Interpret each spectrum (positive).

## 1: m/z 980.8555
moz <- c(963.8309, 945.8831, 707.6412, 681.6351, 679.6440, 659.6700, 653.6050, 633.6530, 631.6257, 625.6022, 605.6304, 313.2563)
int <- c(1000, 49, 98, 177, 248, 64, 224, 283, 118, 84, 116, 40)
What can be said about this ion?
Tentative composition C63H114NO6+. RT = 4313 s

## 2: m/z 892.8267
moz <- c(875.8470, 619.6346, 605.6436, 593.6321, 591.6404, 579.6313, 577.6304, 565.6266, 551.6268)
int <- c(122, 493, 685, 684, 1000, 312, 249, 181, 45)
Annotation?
Tentative composition C56H110NO6+. (p = 0.85). RT = 4334 s.
Annotated peaks: m/z 565.6266 C39H81O+; m/z 591.6404 C41H83O+

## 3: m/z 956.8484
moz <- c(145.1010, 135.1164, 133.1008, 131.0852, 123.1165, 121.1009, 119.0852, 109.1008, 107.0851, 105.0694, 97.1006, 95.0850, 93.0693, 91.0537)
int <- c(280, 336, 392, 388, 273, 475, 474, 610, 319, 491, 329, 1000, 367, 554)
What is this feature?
Tentative composition C61H112NO6+. RT = 4312 s

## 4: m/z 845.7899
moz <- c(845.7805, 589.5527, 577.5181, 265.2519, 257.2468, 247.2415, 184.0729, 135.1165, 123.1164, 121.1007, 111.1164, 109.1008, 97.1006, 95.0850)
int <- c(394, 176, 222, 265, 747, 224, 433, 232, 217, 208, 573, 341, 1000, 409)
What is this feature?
Low-mass fragments fit 135.1165 C10H15+, 123.1164 C9H15+, 121.1007 C9H13+, 111.1164 C8H15+, 109.1008 C8H13+, 97.1006 C7H13+, 95.0850 C7H11+. RT = 4348 s

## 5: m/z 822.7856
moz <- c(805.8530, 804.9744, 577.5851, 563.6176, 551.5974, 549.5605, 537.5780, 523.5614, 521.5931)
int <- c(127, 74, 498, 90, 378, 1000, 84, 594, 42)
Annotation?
Tentative composition C52H104NO5+. (p = 0.74). RT = 4329 s.
Annotated peaks: m/z 549.5605 C37H73O2+

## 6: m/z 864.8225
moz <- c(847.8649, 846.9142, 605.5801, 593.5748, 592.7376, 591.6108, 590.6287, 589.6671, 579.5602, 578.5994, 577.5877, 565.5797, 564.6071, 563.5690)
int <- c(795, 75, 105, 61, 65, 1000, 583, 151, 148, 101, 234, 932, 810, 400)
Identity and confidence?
Tentative composition C55H108NO5+. The selected precursor is its M+2 isotope peak. RT = 4351 s

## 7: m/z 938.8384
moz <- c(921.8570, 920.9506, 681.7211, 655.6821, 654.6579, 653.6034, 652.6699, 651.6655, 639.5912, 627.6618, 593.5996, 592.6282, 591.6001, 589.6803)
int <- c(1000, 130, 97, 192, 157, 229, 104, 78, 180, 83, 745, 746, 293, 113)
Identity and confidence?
Tentative composition C61H110NO5+. The selected precursor is its M+2 isotope peak. RT = 4331 s

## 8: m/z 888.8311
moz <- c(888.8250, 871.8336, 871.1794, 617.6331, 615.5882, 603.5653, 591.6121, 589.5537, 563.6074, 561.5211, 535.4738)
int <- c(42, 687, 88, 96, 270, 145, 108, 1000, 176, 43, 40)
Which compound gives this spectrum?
Tentative composition C57H110NO5+. (p = 0.74). RT = 4352 s.
Candidates for C57H109NO5 [M+H]+, with the chance of each: 6% CCCCCCCCCCCCCCCCCCCCCCC=CC(O)C(CO)NC(=O)CCCCCCCC=CCCCCOC(=O)CCCCCCCCCCCCCCC; 4% CCCCCCCCCCCCCCCCCCCCC=CC(O)C(CO)NC(=O)CCCCCC=CCCCCCCCCOC(=O)CCCCCCCCCCCCCCC; 4% CCCCCCCCCCCCCCCCCCCCCCCC=CC(O)C(CO)NC(=O)CCCCCCC=CCCCCOC(=O)CCCCCCCCCCCCCCC; 4% CCCCCCCCCCCCCCCCCCCCCC=CC(O)C(CO)NC(=O)CCCCCCCC=CCCCCCOC(=O)CCCCCCCCCCCCCCC; 4% CCCCCCCCCCCCCCCCCCC=CC(O)C(CO)NC(=O)CCCCCCCCCC=CCCCCCCOC(=O)CCCCCCCCCCCCCCC; 78% not listed
Annotated peaks: m/z 561.5211 C37H69O3+; m/z 589.5537 C39H73O3+; m/z 615.5882 C38H79O5+; m/z 871.8336 C57H109NO4+•

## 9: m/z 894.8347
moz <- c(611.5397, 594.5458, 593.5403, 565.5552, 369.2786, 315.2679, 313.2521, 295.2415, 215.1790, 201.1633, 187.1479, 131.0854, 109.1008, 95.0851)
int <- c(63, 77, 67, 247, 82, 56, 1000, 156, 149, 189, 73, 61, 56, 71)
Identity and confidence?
Tentative composition C56H110NO6+. RT = 4342 s

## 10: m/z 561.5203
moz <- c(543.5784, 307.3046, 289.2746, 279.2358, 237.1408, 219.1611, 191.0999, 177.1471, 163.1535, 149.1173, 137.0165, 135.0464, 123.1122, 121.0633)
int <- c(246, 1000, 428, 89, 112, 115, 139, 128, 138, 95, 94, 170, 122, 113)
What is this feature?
Tentative composition C37H69O3+. Another ion of the same compound would help confirm this. Some main peaks are unassigned, so the spectrum may be mixed. RT = 4311 s

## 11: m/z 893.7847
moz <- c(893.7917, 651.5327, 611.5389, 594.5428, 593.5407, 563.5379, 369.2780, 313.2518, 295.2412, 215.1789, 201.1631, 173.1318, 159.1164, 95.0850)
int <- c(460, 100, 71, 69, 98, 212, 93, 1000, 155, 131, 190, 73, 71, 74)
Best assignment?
Low-mass fragments fit 173.1318 C13H17+, 159.1164 C12H15+, 95.0850 C7H11+. RT = 4307 s

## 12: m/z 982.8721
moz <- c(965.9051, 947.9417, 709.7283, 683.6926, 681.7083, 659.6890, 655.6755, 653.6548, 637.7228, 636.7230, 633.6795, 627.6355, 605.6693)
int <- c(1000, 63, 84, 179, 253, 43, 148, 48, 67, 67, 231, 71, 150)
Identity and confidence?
Tentative composition C63H116NO6+. Some main peaks are unassigned, so the spectrum may be mixed. RT = 4342 s

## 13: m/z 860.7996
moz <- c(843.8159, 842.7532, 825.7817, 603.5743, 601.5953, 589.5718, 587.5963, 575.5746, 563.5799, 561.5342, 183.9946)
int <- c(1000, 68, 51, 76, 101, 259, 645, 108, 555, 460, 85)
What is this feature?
Tentative composition C55H106NO5+. This scan alone may not settle the call. RT = 4315 s

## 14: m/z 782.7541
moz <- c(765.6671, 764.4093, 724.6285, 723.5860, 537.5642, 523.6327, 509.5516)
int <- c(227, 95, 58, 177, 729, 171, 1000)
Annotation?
Tentative composition C49H100NO5+. RT = 4307 s

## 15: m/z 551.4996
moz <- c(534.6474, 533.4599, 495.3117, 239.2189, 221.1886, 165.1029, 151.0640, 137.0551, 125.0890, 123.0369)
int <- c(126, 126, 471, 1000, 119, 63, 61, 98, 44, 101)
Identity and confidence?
Ion formula C35H67O4+; adduct and structure open. This scan alone may not settle the call. RT = 4340 s

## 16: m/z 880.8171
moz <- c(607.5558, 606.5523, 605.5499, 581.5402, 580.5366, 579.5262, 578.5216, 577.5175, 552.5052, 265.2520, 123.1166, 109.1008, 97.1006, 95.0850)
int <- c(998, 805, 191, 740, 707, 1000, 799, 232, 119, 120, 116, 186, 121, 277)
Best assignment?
Tentative composition C55H108NO6+. The selected precursor is its M+2 isotope peak. RT = 4314 s

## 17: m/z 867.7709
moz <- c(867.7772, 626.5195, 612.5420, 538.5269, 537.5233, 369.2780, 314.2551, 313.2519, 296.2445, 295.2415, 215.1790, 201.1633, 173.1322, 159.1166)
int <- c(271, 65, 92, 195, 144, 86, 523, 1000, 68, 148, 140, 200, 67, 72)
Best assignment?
Tentative composition C57H103O5+. RT = 4308 s.
Annotated peaks: m/z 159.1166 C12H15+; m/z 173.1322 C13H17+; m/z 201.1633 C15H21+; m/z 215.1790 C16H23+; m/z 295.2415 C22H31+; m/z 313.2519 C22H33O+; m/z 369.2780 C25H37O2+; m/z 537.5233 C35H69O3+; m/z 867.7772 C57H103O5+ (precursor)

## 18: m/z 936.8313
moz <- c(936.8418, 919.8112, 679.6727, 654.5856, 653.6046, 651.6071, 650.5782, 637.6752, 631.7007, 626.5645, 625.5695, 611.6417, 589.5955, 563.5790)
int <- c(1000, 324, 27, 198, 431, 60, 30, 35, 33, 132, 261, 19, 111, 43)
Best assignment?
Tentative composition C61H110NO5+. RT = 4317 s.
Annotated peaks: m/z 651.6071 C45H79O2+; m/z 653.6046 C41H81O5+; m/z 679.6727 C48H87O+; m/z 919.8112 C61H107O5+ (NH3 lost); m/z 936.8418 C61H110NO5+ (precursor)

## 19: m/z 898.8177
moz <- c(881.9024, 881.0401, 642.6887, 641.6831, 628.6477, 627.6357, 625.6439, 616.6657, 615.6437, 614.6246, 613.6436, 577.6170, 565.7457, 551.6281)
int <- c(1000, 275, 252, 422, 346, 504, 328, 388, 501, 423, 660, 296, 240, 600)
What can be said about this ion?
Tentative composition C58H108NO5+. This scan alone may not settle the call. RT = 4332 s

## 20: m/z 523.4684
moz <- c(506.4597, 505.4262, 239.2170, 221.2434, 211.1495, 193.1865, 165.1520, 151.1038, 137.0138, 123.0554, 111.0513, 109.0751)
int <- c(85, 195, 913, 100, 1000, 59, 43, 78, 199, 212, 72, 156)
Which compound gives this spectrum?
Ion formula C33H63O4+; adduct and structure open. This scan alone may not settle the call. RT = 4311 s

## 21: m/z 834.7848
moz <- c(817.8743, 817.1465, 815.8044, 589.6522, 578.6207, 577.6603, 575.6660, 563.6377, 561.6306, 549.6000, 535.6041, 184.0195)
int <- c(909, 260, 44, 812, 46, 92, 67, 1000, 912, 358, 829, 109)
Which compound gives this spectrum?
Tentative composition C53H104NO5+. RT = 4305 s

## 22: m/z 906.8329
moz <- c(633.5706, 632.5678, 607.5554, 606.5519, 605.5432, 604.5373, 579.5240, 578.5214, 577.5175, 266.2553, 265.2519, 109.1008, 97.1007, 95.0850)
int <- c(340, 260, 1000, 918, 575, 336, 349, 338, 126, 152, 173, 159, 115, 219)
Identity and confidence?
Ion formula C57H110NO6+; adduct and structure open. The selected precursor is its M+2 isotope peak. RT = 4315 s

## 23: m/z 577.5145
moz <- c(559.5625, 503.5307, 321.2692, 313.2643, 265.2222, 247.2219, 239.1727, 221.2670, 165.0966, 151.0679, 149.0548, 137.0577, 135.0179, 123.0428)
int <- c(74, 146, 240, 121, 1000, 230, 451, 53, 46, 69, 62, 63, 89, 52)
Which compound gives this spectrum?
Tentative composition C37H69O4+. This scan alone may not settle the call. RT = 4344 s

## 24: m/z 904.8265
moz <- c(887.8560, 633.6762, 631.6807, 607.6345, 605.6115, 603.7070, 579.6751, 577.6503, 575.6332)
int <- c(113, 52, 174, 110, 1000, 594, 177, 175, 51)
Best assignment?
Ion formula C57H110NO6+; adduct and structure open. Class: Glycerolipids. This scan alone may not settle the call. (p = 0.90). RT = 4337 s

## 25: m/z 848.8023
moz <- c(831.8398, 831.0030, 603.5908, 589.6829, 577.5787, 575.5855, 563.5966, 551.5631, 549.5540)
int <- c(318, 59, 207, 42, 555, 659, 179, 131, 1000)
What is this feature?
Tentative composition C54H106NO5+. This scan alone may not settle the call. RT = 4330 s

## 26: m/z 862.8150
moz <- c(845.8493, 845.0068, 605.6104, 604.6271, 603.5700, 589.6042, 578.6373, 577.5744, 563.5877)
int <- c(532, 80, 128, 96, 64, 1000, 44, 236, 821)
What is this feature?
Tentative composition C55H108NO5+. This scan alone may not settle the call. RT = 4340 s

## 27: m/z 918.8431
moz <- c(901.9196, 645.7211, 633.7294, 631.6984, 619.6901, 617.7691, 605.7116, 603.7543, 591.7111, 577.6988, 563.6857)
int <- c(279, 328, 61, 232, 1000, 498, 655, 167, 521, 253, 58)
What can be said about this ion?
Tentative composition C58H112NO6+. RT = 4334 s

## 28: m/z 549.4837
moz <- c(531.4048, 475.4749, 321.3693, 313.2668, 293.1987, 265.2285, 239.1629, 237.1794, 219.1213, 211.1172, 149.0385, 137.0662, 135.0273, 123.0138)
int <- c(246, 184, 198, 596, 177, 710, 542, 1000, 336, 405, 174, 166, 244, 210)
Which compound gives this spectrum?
Ion formula C35H65O4+; adduct and structure open. This scan alone may not settle the call. RT = 4311 s

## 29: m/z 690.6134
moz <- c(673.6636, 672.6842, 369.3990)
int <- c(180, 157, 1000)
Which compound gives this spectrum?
Tentative composition C47H80NO2+. This scan alone may not settle the call. RT = 4335 s

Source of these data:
Organism: Homo sapiens
Acquired on: LTQ Orbitrap Velos
Time: 3 hours
Treatment: MERS-CoV delta35 mutant infection
Method: lipidomics, positive mode
Material: Calu-3 2B4 cells
Title: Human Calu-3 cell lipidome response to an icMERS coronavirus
